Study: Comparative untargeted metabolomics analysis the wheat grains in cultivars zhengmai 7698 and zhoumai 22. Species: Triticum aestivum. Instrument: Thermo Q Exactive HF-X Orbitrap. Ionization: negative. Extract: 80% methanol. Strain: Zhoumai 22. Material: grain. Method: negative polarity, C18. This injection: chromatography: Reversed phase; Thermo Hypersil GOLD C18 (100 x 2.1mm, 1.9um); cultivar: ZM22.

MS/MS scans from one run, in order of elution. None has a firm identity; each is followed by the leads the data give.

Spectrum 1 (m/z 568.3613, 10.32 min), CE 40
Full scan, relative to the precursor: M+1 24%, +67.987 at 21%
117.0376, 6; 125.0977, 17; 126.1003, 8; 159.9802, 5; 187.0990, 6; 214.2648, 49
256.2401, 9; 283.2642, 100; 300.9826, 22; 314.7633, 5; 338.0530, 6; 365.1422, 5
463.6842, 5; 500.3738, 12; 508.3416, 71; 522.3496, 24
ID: Ion formula C27H55NO9P-; adduct and structure open.

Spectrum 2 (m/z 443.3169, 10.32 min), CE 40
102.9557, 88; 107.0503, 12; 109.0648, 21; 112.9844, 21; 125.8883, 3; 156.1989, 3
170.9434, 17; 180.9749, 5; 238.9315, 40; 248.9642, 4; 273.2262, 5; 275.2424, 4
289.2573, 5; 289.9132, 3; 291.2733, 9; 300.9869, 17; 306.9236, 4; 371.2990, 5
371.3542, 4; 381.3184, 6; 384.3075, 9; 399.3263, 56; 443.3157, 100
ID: Ion formula probably C28H43O4-. This scan alone may not settle the call. The spectrum may be mixed.

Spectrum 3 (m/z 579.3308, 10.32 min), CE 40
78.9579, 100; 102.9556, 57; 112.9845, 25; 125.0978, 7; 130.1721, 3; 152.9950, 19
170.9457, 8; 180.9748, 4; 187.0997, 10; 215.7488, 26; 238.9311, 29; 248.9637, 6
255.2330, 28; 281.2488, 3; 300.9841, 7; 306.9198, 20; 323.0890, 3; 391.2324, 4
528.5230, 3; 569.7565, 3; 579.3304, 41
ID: Tentatively the lipid PA 25:1;O2 (C28H53O10P, [M-H]-). The spectrum may be mixed.

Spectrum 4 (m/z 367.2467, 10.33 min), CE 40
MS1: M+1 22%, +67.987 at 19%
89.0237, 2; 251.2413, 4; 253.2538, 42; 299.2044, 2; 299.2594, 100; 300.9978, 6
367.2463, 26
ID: Ion formula probably C21H35O5-.

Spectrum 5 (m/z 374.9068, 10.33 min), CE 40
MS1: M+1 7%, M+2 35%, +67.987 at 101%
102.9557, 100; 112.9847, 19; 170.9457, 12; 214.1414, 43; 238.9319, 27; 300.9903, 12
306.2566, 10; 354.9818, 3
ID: Probably not a sample metabolite as such: salt cluster ion, C5H5O10ClNa5-. This scan alone may not settle the call. (p = 0.95)

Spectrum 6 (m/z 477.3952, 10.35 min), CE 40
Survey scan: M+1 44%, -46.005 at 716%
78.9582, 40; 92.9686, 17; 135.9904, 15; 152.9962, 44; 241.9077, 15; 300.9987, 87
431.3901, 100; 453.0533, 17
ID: Ion formula C30H53O4-; adduct and structure open. This ion alone may not settle the call. Some main peaks are unassigned, so the spectrum may be mixed.

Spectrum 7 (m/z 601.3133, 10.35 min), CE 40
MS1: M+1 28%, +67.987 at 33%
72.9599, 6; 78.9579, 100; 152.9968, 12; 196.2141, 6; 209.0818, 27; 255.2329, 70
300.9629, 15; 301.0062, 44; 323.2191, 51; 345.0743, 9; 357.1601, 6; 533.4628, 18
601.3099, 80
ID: Ion formula probably C28H51NaO10P-. This ion alone may not settle the call.

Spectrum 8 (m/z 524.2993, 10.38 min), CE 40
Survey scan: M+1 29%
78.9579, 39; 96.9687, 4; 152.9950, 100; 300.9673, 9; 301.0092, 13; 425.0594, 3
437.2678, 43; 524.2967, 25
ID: Likely the lipid LPS 18:0 (C24H48NO9P, [M-H]-). (p = 0.85)

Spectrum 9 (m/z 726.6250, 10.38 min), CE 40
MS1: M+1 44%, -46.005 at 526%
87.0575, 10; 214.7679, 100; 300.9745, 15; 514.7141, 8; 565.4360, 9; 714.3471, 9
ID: Ion formula probably C43H84NO7-. This ion alone may not settle the call. Some main peaks are unassigned, so the spectrum may be mixed.

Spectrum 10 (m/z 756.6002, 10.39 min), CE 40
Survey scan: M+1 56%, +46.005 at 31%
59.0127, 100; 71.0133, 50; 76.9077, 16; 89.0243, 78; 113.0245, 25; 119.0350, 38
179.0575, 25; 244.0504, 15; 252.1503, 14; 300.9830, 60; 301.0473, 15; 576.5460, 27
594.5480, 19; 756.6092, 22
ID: Likely the lipid HexCer 37:1;O3 (C43H83NO9, [M-H]-). (p = 0.77)

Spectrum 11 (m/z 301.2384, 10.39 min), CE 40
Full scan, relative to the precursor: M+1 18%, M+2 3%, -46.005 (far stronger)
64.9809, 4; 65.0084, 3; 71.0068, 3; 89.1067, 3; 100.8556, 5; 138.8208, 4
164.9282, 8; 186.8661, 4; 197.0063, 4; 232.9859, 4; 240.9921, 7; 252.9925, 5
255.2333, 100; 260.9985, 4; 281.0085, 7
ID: Ion formula C17H33O4-; adduct and structure open.

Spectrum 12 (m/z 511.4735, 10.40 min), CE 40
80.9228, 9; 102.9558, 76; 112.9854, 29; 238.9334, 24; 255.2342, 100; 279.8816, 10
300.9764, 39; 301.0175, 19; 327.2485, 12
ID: Ion formula C32H63O4-; adduct and structure open. Some main peaks are unassigned, so the spectrum may be mixed. The spectrum may be mixed.

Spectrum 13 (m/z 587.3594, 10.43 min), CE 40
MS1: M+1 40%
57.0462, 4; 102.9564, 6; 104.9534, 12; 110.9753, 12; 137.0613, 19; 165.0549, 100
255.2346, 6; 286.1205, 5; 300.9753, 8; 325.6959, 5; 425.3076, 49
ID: C34H51O8-; most likely C34H52O8 as [M-H]-. No structure assigned. Likely class: Prenol lipids. (p = 0.89)

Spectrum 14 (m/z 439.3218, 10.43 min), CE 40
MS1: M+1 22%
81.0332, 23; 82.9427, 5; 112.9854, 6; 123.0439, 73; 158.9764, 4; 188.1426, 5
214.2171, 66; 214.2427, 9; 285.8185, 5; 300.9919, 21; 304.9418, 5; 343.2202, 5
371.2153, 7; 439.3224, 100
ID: Formula candidates: C23H44N4O2P-, score 0.30. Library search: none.

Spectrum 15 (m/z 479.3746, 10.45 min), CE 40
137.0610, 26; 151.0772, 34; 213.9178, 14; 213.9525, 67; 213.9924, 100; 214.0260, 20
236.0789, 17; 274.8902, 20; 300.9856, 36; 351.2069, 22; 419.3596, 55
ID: Ion formula probably C29H51O5-. This ion alone may not settle the call. The spectrum may be mixed.

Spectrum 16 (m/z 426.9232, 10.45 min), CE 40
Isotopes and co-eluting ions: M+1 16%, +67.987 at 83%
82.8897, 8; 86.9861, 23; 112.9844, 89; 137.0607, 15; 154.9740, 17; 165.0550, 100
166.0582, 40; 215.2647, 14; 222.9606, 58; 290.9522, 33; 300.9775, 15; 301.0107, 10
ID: Reads as inorganic or metal-containing ion. (p = 0.80)

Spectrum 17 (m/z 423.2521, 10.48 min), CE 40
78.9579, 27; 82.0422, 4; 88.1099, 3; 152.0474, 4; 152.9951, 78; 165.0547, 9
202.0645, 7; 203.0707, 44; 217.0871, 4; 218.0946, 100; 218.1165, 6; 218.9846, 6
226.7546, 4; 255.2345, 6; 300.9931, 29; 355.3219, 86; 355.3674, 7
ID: Ion formula probably C20H40O7P-. This ion alone may not settle the call. The spectrum may be mixed.

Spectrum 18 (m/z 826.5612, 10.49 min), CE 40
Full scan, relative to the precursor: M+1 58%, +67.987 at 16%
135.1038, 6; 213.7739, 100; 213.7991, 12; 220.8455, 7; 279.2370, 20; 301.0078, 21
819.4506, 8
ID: Ion formula probably C45H81NO10P-. Some main peaks are unassigned, so the spectrum may be mixed.

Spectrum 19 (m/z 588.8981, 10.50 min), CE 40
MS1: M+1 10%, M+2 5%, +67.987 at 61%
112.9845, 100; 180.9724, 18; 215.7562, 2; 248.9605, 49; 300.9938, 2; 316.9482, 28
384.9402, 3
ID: Reads as inorganic or metal-containing ion. (p = 0.80)
